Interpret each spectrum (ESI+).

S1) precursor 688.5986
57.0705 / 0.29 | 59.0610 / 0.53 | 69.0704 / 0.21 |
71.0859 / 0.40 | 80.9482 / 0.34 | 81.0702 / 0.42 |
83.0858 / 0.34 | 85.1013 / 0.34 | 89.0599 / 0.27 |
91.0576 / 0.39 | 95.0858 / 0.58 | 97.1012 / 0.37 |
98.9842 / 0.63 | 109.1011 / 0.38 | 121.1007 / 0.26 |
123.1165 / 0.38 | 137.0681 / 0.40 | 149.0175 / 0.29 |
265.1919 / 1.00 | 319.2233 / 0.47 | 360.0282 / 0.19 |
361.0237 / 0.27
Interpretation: A weak lead: Cer 42:1;O2, C42H83NO3, [M+K]+. Another ion of the same compound would help confirm this. It comes off at 9.9 min.
Peak formulas, by exact mass: 57.0705: C4H9+; 69.0704: C5H9+; 71.0859: C5H11+; 81.0702: C6H9+; 83.0858: C6H11+; 85.1013: C6H13+; 95.0858: C7H11+; 97.1012: C7H13+; 98.9842: C2H4KO2+; 109.1011: C8H13+; 265.1919: C15H30KO+

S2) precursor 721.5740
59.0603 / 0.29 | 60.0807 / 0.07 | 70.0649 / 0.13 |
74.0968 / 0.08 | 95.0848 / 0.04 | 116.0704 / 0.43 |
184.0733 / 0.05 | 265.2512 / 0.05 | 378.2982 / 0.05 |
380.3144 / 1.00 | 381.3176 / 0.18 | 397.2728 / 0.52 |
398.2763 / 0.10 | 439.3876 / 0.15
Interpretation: Fragments with one fitting formula: 116.0704 C5H10NO2+, 74.0968 C4H12N+, 70.0649 C4H8N+, 60.0807 C3H10N+, 59.0603 C2H7N2+. It comes off at 9.7 min.

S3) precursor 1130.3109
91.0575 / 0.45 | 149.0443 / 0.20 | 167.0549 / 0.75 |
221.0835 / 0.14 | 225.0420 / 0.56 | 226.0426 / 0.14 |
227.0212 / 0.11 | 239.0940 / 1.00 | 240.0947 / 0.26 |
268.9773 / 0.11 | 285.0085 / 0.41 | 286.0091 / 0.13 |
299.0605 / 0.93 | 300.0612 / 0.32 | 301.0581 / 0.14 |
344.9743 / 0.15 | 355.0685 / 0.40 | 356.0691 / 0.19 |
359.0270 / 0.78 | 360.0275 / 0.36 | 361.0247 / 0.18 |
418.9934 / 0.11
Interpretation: Reads as siloxane background ion. It comes off at 9.9 min.

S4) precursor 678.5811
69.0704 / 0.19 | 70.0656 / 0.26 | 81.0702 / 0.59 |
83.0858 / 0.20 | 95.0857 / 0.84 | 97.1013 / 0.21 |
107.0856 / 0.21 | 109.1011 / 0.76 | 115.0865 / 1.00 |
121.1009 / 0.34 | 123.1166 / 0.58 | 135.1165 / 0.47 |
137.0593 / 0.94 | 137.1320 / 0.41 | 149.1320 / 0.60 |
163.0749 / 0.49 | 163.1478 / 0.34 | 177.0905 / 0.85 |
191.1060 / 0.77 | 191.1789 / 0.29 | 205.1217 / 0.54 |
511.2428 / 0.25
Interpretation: Fragments with one fitting formula: 163.1478 C12H19+, 149.1320 C11H17+, 137.1320 C10H17+, 135.1165 C10H15+, 115.0865 C5H11N2O+, 109.1011 C8H13+, 107.0856 C8H11+, 97.1013 C7H13+, 95.0857 C7H11+, 83.0858 C6H11+, 81.0702 C6H9+, 70.0656 C4H8N+, 69.0704 C5H9+. Commonly read as 70.0656 (proline immonium), though other structures fit. It comes off at 9.9 min.

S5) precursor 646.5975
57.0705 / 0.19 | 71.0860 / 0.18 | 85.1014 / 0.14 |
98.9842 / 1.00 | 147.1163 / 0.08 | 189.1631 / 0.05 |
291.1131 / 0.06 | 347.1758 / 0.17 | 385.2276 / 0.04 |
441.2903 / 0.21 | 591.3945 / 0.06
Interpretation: Fragments with one fitting formula: 147.1163 C11H15+, 85.1014 C6H13+, 71.0860 C5H11+, 57.0705 C4H9+. It comes off at 9.9 min.

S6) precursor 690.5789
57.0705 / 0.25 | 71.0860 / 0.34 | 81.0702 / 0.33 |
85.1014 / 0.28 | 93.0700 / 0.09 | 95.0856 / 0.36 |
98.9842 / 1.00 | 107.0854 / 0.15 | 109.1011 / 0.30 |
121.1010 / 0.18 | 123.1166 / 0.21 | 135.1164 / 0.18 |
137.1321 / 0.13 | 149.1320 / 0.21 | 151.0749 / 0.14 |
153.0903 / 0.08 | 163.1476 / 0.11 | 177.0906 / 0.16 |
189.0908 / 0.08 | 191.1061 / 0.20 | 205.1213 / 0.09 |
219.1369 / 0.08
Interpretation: Fragments with one fitting formula: 163.1476 C12H19+, 149.1320 C11H17+, 137.1321 C10H17+, 135.1164 C10H15+, 109.1011 C8H13+, 107.0854 C8H11+, 95.0856 C7H11+, 93.0700 C7H9+, 85.1014 C6H13+, 81.0702 C6H9+, 71.0860 C5H11+, 57.0705 C4H9+. It comes off at 9.7 min.

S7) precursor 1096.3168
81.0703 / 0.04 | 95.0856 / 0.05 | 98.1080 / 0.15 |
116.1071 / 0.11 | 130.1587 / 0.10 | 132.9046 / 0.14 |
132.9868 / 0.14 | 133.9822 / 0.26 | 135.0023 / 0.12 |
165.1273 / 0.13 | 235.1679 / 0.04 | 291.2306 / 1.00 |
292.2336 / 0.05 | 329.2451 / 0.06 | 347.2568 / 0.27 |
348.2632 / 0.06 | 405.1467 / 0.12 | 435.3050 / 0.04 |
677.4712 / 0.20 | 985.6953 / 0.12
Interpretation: Fragments with one fitting formula: 165.1273 C11H17O+, 130.1587 C8H20N+, 116.1071 C6H14NO+, 95.0856 C7H11+. It comes off at 9.7 min.

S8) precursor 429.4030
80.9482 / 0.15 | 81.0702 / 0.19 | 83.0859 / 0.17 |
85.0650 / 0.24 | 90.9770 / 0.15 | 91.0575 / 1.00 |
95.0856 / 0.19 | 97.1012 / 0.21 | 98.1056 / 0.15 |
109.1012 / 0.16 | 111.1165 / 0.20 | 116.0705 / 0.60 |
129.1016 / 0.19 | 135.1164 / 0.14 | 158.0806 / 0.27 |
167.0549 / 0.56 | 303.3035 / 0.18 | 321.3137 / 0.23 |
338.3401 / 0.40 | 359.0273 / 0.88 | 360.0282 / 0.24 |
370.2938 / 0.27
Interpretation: Losses from the precursor: C3H9NO2 to 338.3401. Fragments with one fitting formula: 135.1164 C10H15+, 116.0705 C5H10NO2+, 111.1165 C8H15+, 109.1012 C8H13+, 97.1012 C7H13+, 95.0856 C7H11+, 85.0650 C5H9O+, 83.0859 C6H11+, 81.0702 C6H9+. It comes off at 9.7 min.

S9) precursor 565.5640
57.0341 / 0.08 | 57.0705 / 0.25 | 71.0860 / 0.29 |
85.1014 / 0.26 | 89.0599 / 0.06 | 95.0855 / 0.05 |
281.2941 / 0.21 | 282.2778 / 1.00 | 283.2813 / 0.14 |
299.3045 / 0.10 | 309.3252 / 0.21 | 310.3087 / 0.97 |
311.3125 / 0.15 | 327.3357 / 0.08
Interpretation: Likely N-[2-(hexadecanoylamino)ethyl]octadecanamide, CCCCCCCCCCCCCCCCCC(=O)NCCNC(=O)CCCCCCCCCCCCCCC or a close isomer (C36H72N2O2, [M+H]+). It comes off at 9.8 min.
Peak formulas, by exact mass: 57.0341: C3H5O+; 57.0705: C4H9+; 71.0860: C5H11+; 85.1014: C6H13+; 95.0855: C7H11+; 281.2941: C18H37N2+; 282.2778: C18H36NO+; 299.3045: C18H39N2O+; 309.3252: C20H41N2+; 327.3357: C20H43N2O+
Ranked candidates for C36H72N2O2 [M+H]+: N-[2-(hexadecanoylamino)ethyl]octadecanamide, CCCCCCCCCCCCCCCCCC(=O)NCCNC(=O)CCCCCCCCCCCCCCC, p=0.71; none of these, p=0.29

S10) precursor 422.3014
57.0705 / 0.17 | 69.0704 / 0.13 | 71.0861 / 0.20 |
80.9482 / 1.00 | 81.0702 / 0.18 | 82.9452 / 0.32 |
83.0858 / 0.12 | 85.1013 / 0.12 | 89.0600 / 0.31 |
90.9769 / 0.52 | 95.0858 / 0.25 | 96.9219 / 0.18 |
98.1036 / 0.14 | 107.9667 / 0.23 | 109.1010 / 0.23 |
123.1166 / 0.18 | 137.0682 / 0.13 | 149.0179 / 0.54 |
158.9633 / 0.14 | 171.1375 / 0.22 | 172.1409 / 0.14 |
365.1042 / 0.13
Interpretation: Ion formula probably C23H45KNO3+. Another ion of the same compound would help confirm this. Some main peaks are unassigned, so the spectrum may be mixed. It comes off at 9.8 min.

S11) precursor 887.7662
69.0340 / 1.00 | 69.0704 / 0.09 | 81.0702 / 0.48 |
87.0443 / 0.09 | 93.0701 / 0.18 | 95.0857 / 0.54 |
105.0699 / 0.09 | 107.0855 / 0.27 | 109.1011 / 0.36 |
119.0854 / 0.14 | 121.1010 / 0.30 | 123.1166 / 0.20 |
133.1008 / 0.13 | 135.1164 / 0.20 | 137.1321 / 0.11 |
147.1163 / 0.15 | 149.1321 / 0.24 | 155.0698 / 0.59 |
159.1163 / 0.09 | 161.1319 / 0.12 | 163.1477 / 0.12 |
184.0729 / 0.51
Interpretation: Fragments with one fitting formula: 163.1477 C12H19+, 161.1319 C12H17+, 159.1163 C12H15+, 149.1321 C11H17+, 147.1163 C11H15+, 137.1321 C10H17+, 135.1164 C10H15+, 133.1008 C10H13+, 119.0854 C9H11+, 109.1011 C8H13+, 107.0855 C8H11+, 105.0699 C8H9+, 95.0857 C7H11+, 93.0701 C7H9+, 87.0443 C4H7O2+, 81.0702 C6H9+, 69.0704 C5H9+, 69.0340 C4H5O+. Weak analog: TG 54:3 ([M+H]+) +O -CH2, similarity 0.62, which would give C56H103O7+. It comes off at 9.9 min.

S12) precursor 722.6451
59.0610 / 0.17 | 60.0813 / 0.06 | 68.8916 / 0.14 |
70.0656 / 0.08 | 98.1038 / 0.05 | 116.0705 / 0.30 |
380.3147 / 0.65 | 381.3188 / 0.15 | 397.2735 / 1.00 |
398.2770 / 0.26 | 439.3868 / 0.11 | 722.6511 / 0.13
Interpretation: Ranked ion formulas (unconfirmed): C45H88NO3S+ (62% of fragment height). If C45H88NO3S+: fragment formulas: 380.3147 C23H42NO3+, 116.0705 C5H10NO2+, 70.0656 C4H8N+, 60.0813 C3H10N+. It comes off at 9.8 min.

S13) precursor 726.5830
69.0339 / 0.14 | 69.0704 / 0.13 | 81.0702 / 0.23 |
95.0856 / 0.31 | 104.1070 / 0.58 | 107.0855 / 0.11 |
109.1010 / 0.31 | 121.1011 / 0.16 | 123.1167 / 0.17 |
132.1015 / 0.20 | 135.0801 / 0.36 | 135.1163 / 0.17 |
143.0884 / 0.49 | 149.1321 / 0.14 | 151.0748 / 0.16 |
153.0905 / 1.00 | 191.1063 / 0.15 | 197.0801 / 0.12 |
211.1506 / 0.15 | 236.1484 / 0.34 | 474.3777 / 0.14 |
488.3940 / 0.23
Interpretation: Fragments with one fitting formula: 149.1321 C11H17+, 135.1163 C10H15+, 135.0801 C9H11O+, 132.1015 C6H14NO2+, 109.1010 C8H13+, 107.0855 C8H11+, 104.1070 C5H14NO+, 95.0856 C7H11+, 81.0702 C6H9+, 69.0704 C5H9+, 69.0339 C4H5O+. Commonly read as 104.1070 (choline), though other structures fit. It comes off at 9.9 min.

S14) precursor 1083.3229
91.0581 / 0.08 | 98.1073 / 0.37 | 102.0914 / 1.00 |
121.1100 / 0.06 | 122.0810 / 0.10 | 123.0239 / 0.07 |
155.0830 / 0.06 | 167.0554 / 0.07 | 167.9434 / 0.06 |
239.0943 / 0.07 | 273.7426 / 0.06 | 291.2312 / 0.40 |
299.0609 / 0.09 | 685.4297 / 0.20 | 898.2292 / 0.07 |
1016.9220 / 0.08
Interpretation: Fragments with one fitting formula: 122.0810 C4H12NO3+, 102.0914 C5H12NO+. It comes off at 9.7 min.

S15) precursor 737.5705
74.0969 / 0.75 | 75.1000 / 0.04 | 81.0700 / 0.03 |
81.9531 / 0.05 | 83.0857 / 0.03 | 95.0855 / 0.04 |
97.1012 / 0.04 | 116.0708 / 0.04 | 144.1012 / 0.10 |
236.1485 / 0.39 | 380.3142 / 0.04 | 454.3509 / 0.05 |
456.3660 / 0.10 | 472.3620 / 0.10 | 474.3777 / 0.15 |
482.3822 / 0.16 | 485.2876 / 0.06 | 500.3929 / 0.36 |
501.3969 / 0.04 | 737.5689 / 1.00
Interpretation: Fragments with one fitting formula: 116.0708 C5H10NO2+, 95.0855 C7H11+, 74.0969 C4H12N+. It comes off at 9.7 min.

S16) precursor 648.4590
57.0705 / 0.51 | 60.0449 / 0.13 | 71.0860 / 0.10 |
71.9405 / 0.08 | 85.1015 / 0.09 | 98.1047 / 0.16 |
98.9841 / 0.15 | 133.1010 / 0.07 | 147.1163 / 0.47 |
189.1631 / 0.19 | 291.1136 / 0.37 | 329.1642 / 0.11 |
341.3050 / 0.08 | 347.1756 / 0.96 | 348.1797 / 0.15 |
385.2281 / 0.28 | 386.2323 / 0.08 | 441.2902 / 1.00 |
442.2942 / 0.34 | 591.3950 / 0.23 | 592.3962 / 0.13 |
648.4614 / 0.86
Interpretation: Ion C42H64O3P+, likely [M+H]+ of C42H63O3P; structure open. The selected precursor is its M+1 isotope peak. It comes off at 9.7 min.

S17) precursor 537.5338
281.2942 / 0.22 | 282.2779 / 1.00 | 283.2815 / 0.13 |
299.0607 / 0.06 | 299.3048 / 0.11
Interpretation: Likely N-[2-(hexadecanoylamino)ethyl]hexadecanamide, CCCCCCCCCCCCCCCC(=O)NCCNC(=O)CCCCCCCCCCCCCCC or a close isomer (C34H68N2O2, [M+H]+). It comes off at 9.8 min.
Peak formulas, by exact mass: 281.2942: C18H37N2+; 282.2779: C18H36NO+; 299.3048: C18H39N2O+
Ranked candidates for C34H68N2O2 [M+H]+: N-[2-(hexadecanoylamino)ethyl]hexadecanamide, CCCCCCCCCCCCCCCC(=O)NCCNC(=O)CCCCCCCCCCCCCCC, p=0.72; 2-hexyl-N-[2-(2-hexyldecanoylamino)ethyl]decanamide, CCCCCCCCC(CCCCCC)C(=O)NCCNC(=O)C(CCCCCC)CCCCCCCC, p=0.04; none of these, p=0.24

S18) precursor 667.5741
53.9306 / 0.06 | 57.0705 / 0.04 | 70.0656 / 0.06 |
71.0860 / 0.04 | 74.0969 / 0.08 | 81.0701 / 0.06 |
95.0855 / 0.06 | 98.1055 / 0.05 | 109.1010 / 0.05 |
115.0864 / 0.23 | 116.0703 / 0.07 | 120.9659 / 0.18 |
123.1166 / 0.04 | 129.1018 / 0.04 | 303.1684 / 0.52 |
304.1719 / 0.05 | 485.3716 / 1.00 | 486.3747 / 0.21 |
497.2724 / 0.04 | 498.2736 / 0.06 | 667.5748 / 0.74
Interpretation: Ion C39H81NaO4P+, likely [M+Na]+ of C39H81O4P; structure open. Another ion of the same compound would help confirm this. It comes off at 9.8 min.
Peak formulas, by exact mass: 57.0705: C4H9+; 71.0860: C5H11+; 81.0701: C6H9+; 95.0855: C7H11+; 109.1010: C8H13+; 303.1684: C13H29NaO4P+; 485.3716: C26H55NaO4P+ (loss of C13H26); 667.5748: C39H81NaO4P+ (precursor)

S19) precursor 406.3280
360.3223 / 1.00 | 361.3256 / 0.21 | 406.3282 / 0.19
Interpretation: Ion C23H45NNaO3+, likely [M+Na]+ of C23H45NO3; structure open. Another ion of the same compound would help confirm this. It comes off at 9.9 min.
Peak formulas, by exact mass: 360.3223: C22H43NNaO+ (loss of CH2O2); 406.3282: C23H45NNaO3+ (precursor)

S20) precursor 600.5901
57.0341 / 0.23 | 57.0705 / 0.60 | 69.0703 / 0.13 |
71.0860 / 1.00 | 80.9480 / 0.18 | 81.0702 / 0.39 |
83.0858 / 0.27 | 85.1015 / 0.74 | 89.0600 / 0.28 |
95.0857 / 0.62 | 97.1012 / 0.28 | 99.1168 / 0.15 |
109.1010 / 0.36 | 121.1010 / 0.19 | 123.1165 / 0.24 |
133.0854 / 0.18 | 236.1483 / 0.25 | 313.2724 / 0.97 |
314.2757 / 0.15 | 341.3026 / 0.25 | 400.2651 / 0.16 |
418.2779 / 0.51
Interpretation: Tentatively 2,3-dihydroxypropyl 6,6-bis(6-methylheptyl)octadecanoate, CCCCCCCCCCCCC(CCCCCC(C)C)(CCCCCC(C)C)CCCCC(=O)OCC(O)CO or a related isomer (C37H74O4, [M+NH4]+). Class: Glycerolipids. It comes off at 9.7 min.
Peak formulas, by exact mass: 57.0341: C3H5O+; 57.0705: C4H9+; 69.0703: C5H9+; 71.0860: C5H11+; 81.0702: C6H9+; 83.0858: C6H11+; 85.1015: C6H13+; 95.0857: C7H11+; 97.1012: C7H13+; 99.1168: C7H15+; 109.1010: C8H13+; 313.2724: C19H37O3+

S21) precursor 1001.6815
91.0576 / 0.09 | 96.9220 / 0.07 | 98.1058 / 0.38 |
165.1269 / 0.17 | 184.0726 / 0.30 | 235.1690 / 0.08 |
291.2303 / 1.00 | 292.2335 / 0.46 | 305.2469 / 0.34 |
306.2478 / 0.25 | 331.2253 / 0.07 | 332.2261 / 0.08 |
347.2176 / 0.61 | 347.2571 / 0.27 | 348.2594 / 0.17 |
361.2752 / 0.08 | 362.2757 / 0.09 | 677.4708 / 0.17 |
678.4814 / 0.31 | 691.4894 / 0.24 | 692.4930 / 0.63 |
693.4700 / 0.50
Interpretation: Not annotated. It comes off at 9.9 min.

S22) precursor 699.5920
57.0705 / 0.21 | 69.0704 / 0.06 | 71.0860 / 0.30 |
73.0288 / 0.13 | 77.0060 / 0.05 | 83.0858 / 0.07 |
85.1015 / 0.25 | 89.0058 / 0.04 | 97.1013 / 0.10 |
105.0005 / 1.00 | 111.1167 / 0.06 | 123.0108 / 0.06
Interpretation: Ion formula probably C42H83O5S+. It comes off at 9.7 min.
Peak formulas, by exact mass: 57.0705: C4H9+; 69.0704: C5H9+; 71.0860: C5H11+; 73.0288: C3H5O2+; 77.0060: C2H5OS+; 83.0858: C6H11+; 85.1015: C6H13+; 89.0058: C3H5OS+; 97.1013: C7H13+; 105.0005: C3H5O2S+; 111.1167: C8H15+; 123.0108: C3H7O3S+

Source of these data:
Species: Mus musculus
Acquired on: Q Exactive Plus
Material: cells
Strain: Neuro-2a
Treatment: acetamiprid
Dataset: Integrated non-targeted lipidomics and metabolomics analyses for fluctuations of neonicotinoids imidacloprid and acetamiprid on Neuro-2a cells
